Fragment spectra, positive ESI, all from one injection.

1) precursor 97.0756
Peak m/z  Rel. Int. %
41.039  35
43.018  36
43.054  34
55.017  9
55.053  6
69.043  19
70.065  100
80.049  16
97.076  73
Neutral losses: NH3 to 80.049, HCN to 70.065. Small ions: 80.049 C5H6N+, 70.065 C4H8N+, 43.054 C3H7+, 41.039 C3H5+. Often a marker: 70.065 (proline immonium); isomers are possible. RT 48.4 min.

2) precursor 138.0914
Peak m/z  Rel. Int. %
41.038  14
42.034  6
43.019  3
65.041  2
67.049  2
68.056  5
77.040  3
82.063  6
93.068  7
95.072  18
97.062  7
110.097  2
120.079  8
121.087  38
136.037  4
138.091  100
Tentative composition C8H12NO+. The call may need more than this one scan. RT 56.7 min.

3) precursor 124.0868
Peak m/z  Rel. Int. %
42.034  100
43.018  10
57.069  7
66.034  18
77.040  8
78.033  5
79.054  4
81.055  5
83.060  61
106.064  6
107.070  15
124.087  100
Ion formula C6H10N3+; adduct and structure open. A better scan would help confirm this. RT 49.5 min.
Fragment ions: m/z 124.087 C6H10N3+ precursor | m/z 83.060 C4H7N2+ (C2H3N lost) | m/z 66.034 C4H4N+ (C2H6N2 lost) | m/z 57.069 C4H9+ (C2HN3 lost) | m/z 42.034 C2H4N+ (C4H6N2 lost)

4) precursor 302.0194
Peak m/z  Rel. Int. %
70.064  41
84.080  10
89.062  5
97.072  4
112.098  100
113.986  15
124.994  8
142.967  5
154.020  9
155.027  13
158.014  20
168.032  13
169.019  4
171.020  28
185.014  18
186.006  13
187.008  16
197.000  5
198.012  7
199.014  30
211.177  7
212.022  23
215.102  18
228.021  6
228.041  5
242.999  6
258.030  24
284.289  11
Neutral losses: CO2 to 258.030. Small ions: 84.080 C5H10N+. RT 56.5 min.

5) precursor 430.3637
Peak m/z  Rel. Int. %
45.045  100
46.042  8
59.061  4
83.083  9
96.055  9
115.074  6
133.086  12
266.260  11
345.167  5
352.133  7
Small ions: 133.086 C6H13O3+, 96.055 C4H6N3+. Candidate ion formulas, none certain: C23H48N3O4+ 0.49. RT 50.1 min.

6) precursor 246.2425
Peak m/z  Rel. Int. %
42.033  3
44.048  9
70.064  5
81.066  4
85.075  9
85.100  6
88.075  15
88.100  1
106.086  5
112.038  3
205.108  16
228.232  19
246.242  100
Ion formula C14H32NO2+; adduct and structure open. RT 49.5 min.
Fragment ions: m/z 246.242 C14H32NO2+ precursor | m/z 228.232 C14H30NO+ (H2O lost) | m/z 106.086 C4H12NO2+ | m/z 88.075 C4H10NO+ | m/z 70.064 C4H8N+ | m/z 44.048 C2H6N+
Structure candidates, most likely first: Myristic acid, CCCCCCCCCCCCCC(=O)O as [M+NH4]+, p=0.30 | 2-[decyl(2-hydroxyethyl)amino]ethanol, CCCCCCCCCCN(CCO)CCO as [M+H]+, p=0.06 | other, p=0.64

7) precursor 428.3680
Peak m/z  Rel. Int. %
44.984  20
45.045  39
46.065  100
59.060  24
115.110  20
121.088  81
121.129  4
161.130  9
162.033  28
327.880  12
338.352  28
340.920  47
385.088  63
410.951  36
Small ions: 59.060 C2H7N2+, 46.065 C2H8N+. RT 54.5 min.

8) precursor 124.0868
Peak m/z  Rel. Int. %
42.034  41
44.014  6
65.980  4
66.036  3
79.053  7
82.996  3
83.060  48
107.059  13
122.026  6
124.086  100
Ion formula C6H10N3+; adduct and structure open. A better scan would help confirm this. RT 56.5 min.
Fragment ions: m/z 124.086 C6H10N3+ precursor | m/z 83.060 C4H7N2+ (C2H3N lost) | m/z 42.034 C2H4N+ (C4H6N2 lost)

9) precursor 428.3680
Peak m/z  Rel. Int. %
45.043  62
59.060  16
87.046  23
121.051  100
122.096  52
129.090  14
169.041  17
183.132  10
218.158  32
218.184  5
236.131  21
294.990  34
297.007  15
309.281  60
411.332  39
Small ions: 122.096 C8H12N+, 59.060 C2H7N2+. RT 48.1 min.

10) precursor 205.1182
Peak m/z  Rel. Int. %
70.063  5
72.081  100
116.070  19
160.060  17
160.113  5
Tentative composition C8H17N2O4+. RT 49.7 min.
Fragment ions: m/z 160.060 C6H10NO4+ (C2H7N lost) | m/z 116.070 C5H10NO2+ (C3H7NO2 lost) | m/z 72.081 C4H10N+

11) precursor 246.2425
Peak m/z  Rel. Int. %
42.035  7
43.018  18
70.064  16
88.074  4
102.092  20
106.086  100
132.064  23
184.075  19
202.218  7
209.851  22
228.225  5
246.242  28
Ion formula C14H32NO2+; adduct and structure open. RT 52.5 min.
Fragment ions: m/z 246.242 C14H32NO2+ precursor | m/z 106.086 C4H12NO2+ | m/z 70.064 C4H8N+ | m/z 43.018 C2H3O+
Structure candidates, most likely first: Myristic acid, CCCCCCCCCCCCCC(=O)O as [M+NH4]+, p=0.30 | 2-[decyl(2-hydroxyethyl)amino]ethanol, CCCCCCCCCCN(CCO)CCO as [M+H]+, p=0.06 | other, p=0.64

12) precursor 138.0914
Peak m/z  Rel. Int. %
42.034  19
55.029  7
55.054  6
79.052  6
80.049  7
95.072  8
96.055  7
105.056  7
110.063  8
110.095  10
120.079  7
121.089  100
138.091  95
Tentative composition C8H12NO+. The call may need more than this one scan. RT 49.1 min.
Fragment ions: m/z 138.091 C8H12NO+ precursor | m/z 121.089 C8H11N+• | m/z 80.049 C5H6N+ (C3H6O lost) | m/z 55.054 C4H7+ (C4H5NO lost) | m/z 42.034 C2H4N+ (C6H8O lost)
Structure candidates, most likely first: 2,4,6-Trimethylpyridine 1-oxide, Cc1cc(C)[n+]([O-])c(C)c1 as [M+H]+, p=0.06 | 1-hydroxy-2,4,5-trimethylpyridin-1-ium, Cc1cc(C)[n+](O)cc1C as [M]+, p=0.03 | 1-hydroxy-2,3,6-trimethylpyridin-1-ium, Cc1ccc(C)[n+](O)c1C as [M]+, p=0.03 | other, p=0.88

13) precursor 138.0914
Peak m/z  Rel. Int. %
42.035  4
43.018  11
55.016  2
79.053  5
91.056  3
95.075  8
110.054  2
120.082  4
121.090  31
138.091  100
Tentative composition C8H12NO+. The call may need more than this one scan. RT 49.6 min.

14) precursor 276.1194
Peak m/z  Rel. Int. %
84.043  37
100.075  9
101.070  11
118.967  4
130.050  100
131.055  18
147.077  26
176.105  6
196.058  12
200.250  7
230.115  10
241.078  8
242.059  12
Neutral losses: C5H7NO3 to 147.077. Small ions: 147.077 C5H11N2O3+, 130.050 C5H8NO3+, 101.070 C4H9N2O+. RT 53.0 min.

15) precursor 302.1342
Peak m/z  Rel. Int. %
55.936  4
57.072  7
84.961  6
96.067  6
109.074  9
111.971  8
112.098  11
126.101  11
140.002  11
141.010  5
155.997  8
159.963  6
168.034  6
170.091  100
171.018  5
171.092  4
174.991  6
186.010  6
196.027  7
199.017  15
Tentative composition C12H20N3O6+. A better scan would help confirm this. RT 48.0 min.

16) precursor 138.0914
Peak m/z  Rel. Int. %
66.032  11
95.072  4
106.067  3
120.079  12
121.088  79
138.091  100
Ion formula C8H12NO+; adduct and structure open. A better scan would help confirm this. RT 55.6 min.
Fragment ions: m/z 138.091 C8H12NO+ precursor | m/z 121.088 C8H11N+•
Structure candidates, most likely first: 2,4,6-Trimethylpyridine 1-oxide, Cc1cc(C)[n+]([O-])c(C)c1 as [M+H]+, p=0.23 | 1-hydroxy-2,4,5-trimethylpyridin-1-ium, Cc1cc(C)[n+](O)cc1C as [M]+, p=0.12 | 1-hydroxy-2,3,6-trimethylpyridin-1-ium, Cc1ccc(C)[n+](O)c1C as [M]+, p=0.09 | 1-hydroxy-2,3,4-trimethylpyridin-1-ium, Cc1cc[n+](O)c(C)c1C as [M]+, p=0.06 | 2,3,5-trimethyl-1-oxidopyridin-1-ium, Cc1cc(C)c(C)[n+]([O-])c1 as [M+H]+, p=0.04 | other, p=0.46

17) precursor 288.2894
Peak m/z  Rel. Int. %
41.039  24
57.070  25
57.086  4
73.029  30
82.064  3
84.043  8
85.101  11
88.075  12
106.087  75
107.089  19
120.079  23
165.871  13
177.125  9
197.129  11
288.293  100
Candidate ion formulas, none certain: C17H38NO2+ 0.52. Top candidate: [M+H]+ of C17H37NO2. Assuming C17H38NO2+: assigned ions: 106.087 C4H12NO2+, 88.075 C4H10NO+, 85.101 C6H13+, 82.064 C5H8N+, 73.029 C3H5O2+, 57.070 C4H9+, 41.039 C3H5+. RT 49.1 min.

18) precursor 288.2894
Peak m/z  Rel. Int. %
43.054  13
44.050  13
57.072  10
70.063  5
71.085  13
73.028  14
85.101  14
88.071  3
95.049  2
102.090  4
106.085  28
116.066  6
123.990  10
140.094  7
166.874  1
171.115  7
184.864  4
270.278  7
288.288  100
Neutral losses: H2O to 270.278. Small ions: 85.101 C6H13+, 73.028 C3H5O2+, 71.085 C5H11+, 43.054 C3H7+. RT 52.0 min.

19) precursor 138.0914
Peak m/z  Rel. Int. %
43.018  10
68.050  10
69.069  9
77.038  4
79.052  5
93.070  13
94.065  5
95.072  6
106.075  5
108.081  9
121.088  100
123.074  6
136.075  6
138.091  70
C8H12NO+; most likely C8H11NO as [M+H]+. No structure assigned. RT 57.7 min.
Fragment ions: m/z 138.091 C8H12NO+ precursor | m/z 121.088 C8H11N+• | m/z 108.081 C7H10N+ (CH2O lost) | m/z 94.065 C6H8N+ (C2H4O lost) | m/z 93.070 C7H9+ (CH3NO lost) | m/z 77.038 C6H5+ (C2H7NO lost) | m/z 68.050 C4H6N+ (C4H6O lost) | m/z 43.018 C2H3O+ (C6H9N lost)
Structure candidates, most likely first: 2,4,6-Trimethylpyridine 1-oxide, Cc1cc(C)[n+]([O-])c(C)c1 as [M+H]+, p=0.25 | 1-hydroxy-2,4,5-trimethylpyridin-1-ium, Cc1cc(C)[n+](O)cc1C as [M]+, p=0.13 | 1-hydroxy-2,3,6-trimethylpyridin-1-ium, Cc1ccc(C)[n+](O)c1C as [M]+, p=0.09 | 1-hydroxy-2,3,4-trimethylpyridin-1-ium, Cc1cc[n+](O)c(C)c1C as [M]+, p=0.07 | 2,3,5-trimethyl-1-oxidopyridin-1-ium, Cc1cc(C)c(C)[n+]([O-])c1 as [M+H]+, p=0.04 | other, p=0.42

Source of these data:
Organism: Homo sapiens
MS platform: 6545 Q-TOF LC/MS
Study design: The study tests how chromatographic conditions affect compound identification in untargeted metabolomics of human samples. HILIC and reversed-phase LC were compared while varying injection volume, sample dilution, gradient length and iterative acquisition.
Dose: 10 uL injection
Title: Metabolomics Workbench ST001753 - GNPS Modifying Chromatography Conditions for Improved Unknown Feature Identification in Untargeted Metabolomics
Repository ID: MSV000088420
